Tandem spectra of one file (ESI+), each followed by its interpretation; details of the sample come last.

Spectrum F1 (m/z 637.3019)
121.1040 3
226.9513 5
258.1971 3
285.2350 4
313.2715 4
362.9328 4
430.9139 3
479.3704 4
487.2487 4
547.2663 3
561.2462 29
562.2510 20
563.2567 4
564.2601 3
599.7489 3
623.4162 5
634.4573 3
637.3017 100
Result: Ion formula probably C33H51O8P2+. This scan alone may not settle the call. RT = 506 s

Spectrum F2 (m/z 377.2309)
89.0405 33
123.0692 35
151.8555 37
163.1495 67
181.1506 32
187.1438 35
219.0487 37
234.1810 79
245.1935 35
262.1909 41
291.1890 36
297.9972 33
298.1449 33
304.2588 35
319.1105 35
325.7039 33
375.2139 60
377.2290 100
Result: Ion formula probably C20H34NaO5+. Another ion of the same compound would help confirm this. Much of the strong signal is not assigned to this ion. RT = 211 s

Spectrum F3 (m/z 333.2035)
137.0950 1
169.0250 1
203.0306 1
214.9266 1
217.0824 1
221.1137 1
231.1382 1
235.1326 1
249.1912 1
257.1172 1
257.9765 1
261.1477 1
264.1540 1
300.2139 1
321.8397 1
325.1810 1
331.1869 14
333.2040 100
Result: Ion formula probably C20H29O4+. This scan alone may not settle the call. RT = 233 s

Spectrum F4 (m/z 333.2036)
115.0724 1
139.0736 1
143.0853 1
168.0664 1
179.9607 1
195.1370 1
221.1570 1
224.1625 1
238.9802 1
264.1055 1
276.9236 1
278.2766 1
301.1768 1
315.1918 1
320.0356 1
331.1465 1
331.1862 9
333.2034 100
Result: Ion formula probably C18H30NaO4+. RT = 234 s

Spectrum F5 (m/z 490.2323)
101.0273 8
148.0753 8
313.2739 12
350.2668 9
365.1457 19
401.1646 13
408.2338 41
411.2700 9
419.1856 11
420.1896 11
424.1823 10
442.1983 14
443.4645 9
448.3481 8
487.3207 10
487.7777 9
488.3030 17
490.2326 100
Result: Ion formula probably C25H38ClNNaO5+. Another ion of the same compound would help confirm this. (p = 0.68). RT = 391 s.
Peak formulas, by exact mass: 148.0753 C9H10NO+ | 313.2739 C19H37O3+ (loss of C6HClNNaO2) | 365.1457 C18H27ClNaO4+ (loss of C7H11NO) | 408.2338 C23H35ClNO3+ (loss of C2H3NaO2) | 424.1823 C20H32ClNNaO5+ (loss of C5H6) | 490.2326 C25H38ClNNaO5+ precursor

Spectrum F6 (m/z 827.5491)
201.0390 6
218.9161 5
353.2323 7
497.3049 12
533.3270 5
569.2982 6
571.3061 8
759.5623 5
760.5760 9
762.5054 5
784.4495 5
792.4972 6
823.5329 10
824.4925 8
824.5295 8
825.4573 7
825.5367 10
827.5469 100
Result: Ion formula probably C48H77NO8P+. What was isolated is the M+1 isotope of that ion. RT = 488 s

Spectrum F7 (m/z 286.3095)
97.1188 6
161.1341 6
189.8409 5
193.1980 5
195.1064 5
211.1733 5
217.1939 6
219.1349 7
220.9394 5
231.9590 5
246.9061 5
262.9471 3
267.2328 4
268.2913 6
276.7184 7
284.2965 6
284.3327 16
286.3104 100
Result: Ion formula probably C18H40NO+. This scan alone may not settle the call. RT = 449 s

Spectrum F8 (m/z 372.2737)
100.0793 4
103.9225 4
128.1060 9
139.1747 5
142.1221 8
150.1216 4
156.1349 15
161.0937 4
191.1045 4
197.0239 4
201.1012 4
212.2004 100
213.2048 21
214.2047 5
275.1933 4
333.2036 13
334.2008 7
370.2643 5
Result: Ion formula probably C20H38NO5+. (p = 0.87). RT = 218 s.
Peak formulas, by exact mass: 128.1060 C7H14NO+ | 142.1221 C8H16NO+ | 191.1045 C12H15O2+ (loss of C8H23NO3) | 212.2004 C13H26NO+ (loss of C7H12O4)

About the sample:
Organism or sample type: Cyanobacteria
Acquired on: maXis
Preparation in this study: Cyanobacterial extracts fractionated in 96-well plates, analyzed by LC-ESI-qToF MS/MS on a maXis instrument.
Run details: method: LC-ESI-qToF MS/MS, maXis
Dataset: Cyanobacteria
